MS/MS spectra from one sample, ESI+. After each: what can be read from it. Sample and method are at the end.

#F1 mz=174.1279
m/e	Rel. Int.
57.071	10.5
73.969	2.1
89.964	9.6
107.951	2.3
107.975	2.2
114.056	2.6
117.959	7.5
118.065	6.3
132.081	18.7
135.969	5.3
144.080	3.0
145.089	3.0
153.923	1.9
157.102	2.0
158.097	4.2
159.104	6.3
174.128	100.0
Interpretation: Tentatively 2,2,4-Trimethyl-1,2-dihydroquinoline, CC1=CC(C)(C)Nc2ccccc21 (C12H15N, [M+H]+). It comes off at 95 s.
Possible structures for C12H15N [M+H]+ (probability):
  0.64 2,2,4-Trimethyl-1,2-dihydroquinoline, CC1=CC(C)(C)Nc2ccccc21
  0.06 3-tert-butyl-1H-indole, CC(C)(C)c1c[nH]c2ccccc12
  0.04 2-tert-butyl-3H-indole, CC(C)(C)C1=Nc2ccccc2C1
  0.26 not listed
Peaks:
  57.071 = C4H9+
  118.065 = C8H8N+ (loss of C4H8)
  132.081 = C9H10N+ (loss of C3H6)
  145.089 = C10H11N+•
  157.102 = C12H13+ (loss of NH3)
  158.097 = C11H12N+ (loss of CH4)
  159.104 = C11H13N+•
  174.128 = C12H16N+ (precursor)

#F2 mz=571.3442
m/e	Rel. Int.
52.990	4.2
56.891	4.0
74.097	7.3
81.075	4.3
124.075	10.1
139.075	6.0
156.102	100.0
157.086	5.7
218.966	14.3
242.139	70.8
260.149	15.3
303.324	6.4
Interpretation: Low-mass fragments fit 157.086 C8H13O3+, 156.102 C8H14NO2+, 124.075 C7H10NO+, 74.097 C4H12N+. It comes off at 96 s.

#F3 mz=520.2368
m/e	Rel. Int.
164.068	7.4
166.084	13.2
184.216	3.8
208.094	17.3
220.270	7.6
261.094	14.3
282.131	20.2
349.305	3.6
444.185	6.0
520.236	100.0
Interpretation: Tentative formulas, best first: C27H38NO7S+, score 0.58. Under C27H38NO7S+: main product ions: 444.185 C24H30NO5S+, 282.131 C18H20NS+, 261.094 C15H17O2S+. It comes off at 98 s.

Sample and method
Organism: Synechococcus elongatus PCC 7942
Instrument: Q Exactive HF
Study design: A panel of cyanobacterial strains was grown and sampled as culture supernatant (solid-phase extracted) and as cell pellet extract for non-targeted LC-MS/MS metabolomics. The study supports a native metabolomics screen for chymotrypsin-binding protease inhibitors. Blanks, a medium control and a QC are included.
Sample metadata: material: cell pellet; method: C18 reverse phase, positive ESI, Q Exactive HF; extract: methanol-water (4:1)
Title: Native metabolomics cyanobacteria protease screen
Tags: Native metabolomics, Cyanobacteria, Protease, Inhibitor
